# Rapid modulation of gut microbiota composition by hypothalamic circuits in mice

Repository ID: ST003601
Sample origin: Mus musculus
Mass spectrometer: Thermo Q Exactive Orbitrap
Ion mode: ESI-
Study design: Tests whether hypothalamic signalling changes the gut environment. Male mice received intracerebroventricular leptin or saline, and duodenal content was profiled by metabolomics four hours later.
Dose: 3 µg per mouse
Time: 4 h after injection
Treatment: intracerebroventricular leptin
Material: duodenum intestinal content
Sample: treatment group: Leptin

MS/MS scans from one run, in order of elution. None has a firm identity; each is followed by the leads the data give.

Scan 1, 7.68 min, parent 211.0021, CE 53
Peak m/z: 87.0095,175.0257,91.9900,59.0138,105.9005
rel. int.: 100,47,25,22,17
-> [M+Cl]- of C6H8O6; a weak lead is Ascorbic acid, O=C1OC(C(O)CO)C(O)=C1O or something close to it. Another ion of the same compound would help confirm this.
Peaks:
- 175.0257 C6H7O6- (HCl lost)
- 87.0095 C3H3O3-
- 59.0138 C2H3O2-

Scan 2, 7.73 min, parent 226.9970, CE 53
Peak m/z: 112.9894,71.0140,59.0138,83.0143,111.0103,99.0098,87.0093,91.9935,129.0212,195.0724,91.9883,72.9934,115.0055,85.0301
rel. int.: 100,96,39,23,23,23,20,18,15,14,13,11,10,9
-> Losses from the precursor: H3PO4 to 129.0212. Low-mass fragments fit 87.0093 C3H3O3-, 85.0301 C4H5O2-, 83.0143 C4H3O2-, 72.9934 C2HO3-, 71.0140 C3H3O2-, 59.0138 C2H3O2-.

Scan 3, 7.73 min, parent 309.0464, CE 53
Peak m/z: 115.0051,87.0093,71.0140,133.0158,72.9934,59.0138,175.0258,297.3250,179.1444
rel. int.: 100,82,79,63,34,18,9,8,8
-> Ion C10H13O11-, likely [M-H]- of C10H14O11; structure open. This scan alone may not settle the call.
Peaks:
- 175.0258 C6H7O6-
- 87.0093 C3H3O3-
- 72.9934 C2HO3-
- 71.0140 C3H3O2-
- 59.0138 C2H3O2-

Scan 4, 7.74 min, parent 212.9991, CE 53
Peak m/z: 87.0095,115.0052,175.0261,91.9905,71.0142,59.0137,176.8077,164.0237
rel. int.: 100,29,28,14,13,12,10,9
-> Low-mass fragments fit 71.0142 C3H3O2-, 59.0137 C2H3O2-.

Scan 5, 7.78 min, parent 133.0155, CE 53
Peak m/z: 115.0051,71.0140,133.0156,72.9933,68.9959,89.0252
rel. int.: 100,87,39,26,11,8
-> Losses from the precursor: H2O to 115.0051, C2H4O2 to 72.9933. Low-mass fragments fit 72.9933 C2HO3-, 71.0140 C3H3O2-.

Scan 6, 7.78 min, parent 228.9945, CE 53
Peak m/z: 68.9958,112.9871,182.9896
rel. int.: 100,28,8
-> Best ion formula, uncertain: C4H3F6O4-.
Peaks:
- 182.9896 C3HF6O2- (CH2O2 lost)
- 68.9958 CF3-

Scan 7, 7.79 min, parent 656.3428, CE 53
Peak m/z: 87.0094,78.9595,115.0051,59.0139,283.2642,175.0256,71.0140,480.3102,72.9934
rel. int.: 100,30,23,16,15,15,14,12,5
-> Losses from the precursor: C6H8O6 to 480.3102. Low-mass fragments fit 71.0140 C3H3O2-, 59.0139 C2H3O2-.

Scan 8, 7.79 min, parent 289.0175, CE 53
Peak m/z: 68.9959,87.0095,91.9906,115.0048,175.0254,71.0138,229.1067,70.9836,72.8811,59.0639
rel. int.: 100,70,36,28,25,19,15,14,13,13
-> [M+CF3COO]- of C6H8O6; probably Ascorbic acid, O=C1OC(C(O)CO)C(O)=C1O or a near isomer. Another ion of the same compound would help confirm this.
Peaks:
- 115.0048 CH4FO5-
- 87.0095 C3H3O3-
- 71.0138 C3H3O2-
- 68.9959 CF3-

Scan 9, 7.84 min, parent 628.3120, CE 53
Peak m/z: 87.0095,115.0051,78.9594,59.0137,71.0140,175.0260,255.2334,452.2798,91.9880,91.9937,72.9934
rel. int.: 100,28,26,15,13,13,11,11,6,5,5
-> Losses from the precursor: C6H8O6 to 452.2798. Low-mass fragments fit 71.0140 C3H3O2-, 59.0137 C2H3O2-.

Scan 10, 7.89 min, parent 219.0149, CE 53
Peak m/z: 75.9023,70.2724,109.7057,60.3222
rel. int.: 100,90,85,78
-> The ion is C7H7O8-. This scan alone may not settle the call. Some main peaks are unassigned, so the spectrum may be mixed.

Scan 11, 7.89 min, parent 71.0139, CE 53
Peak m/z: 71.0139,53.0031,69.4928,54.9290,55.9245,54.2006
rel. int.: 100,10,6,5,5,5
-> Ion C3H3O2-, likely [M-H]- of C3H4O2; structure open.

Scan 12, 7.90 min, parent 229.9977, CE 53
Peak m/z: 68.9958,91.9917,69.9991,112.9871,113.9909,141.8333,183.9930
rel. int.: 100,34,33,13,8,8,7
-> Best ion formula, uncertain: C4H3F6O4-. What was isolated is the M+1 isotope of that ion.

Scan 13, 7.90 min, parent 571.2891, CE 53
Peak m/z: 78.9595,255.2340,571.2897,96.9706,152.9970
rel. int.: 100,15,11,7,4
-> A weak lead: LPI 16:0, C25H49O12P, [M-H]-.
Peaks:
- 571.2897 C25H48O12P- (precursor)
- 255.2340 C16H31O2-
- 96.9706 H2O4P-
- 78.9595 O3P-

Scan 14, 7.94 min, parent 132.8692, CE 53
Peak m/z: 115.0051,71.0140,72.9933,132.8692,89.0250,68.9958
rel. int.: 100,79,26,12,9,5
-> Unknown. The spectrum may be mixed.

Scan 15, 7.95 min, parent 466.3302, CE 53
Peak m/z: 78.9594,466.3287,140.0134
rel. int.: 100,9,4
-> A weak lead: LPE O-18:0, C23H50NO6P, [M-H]-.
Peaks:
- 466.3287 C23H49NO6P- (precursor)
- 78.9594 O3P-
